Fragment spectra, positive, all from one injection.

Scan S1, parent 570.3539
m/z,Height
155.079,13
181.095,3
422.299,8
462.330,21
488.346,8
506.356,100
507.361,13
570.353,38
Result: Composition C30H53NO7P+; not identified further. This scan alone may not settle the call. Retention time: 6.1 min.

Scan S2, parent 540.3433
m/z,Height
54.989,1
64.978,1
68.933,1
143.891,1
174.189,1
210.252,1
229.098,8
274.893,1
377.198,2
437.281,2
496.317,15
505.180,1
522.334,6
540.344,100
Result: Precursor loses H2O to 522.334. Ranked ion formulas (unconfirmed): C29H51NO6P+ (58% of fragment height); C31H46N3O5+ (58% of fragment height). If right, neutral C29H50NO6P, [M+H]+. Assuming C29H51NO6P+: peaks explained: 522.334 C29H49NO5P+, 496.317 C27H47NO5P+, 437.281 C25H42O4P+, 229.098 C11H18O3P+. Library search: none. Retention time: 6.5 min.

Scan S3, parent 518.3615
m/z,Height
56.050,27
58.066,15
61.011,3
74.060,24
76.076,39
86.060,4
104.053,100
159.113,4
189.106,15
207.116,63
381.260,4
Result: By mass alone: 76.076 C3H10NO+, 74.060 C3H8NO+, 58.066 C3H8N+, 56.050 C3H6N+. No formula scored well. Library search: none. Retention time: 6.5 min.

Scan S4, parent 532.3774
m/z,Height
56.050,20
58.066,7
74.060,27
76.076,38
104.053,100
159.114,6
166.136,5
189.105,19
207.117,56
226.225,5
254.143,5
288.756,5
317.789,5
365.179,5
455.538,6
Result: By mass alone: 76.076 C3H10NO+, 74.060 C3H8NO+, 58.066 C3H8N+, 56.050 C3H6N+. No formula scored well. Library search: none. Retention time: 6.8 min.

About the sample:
Organism or sample type: Rattus norvegicus
Instrument: Q Exactive
Preparation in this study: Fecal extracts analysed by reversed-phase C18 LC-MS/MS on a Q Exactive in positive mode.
Material: feces
Treatment: control diet
Dataset: ONR Primary - Rat - fecal
Tags: ONR, Stool, metabolomics, sleep, GNPS
Repository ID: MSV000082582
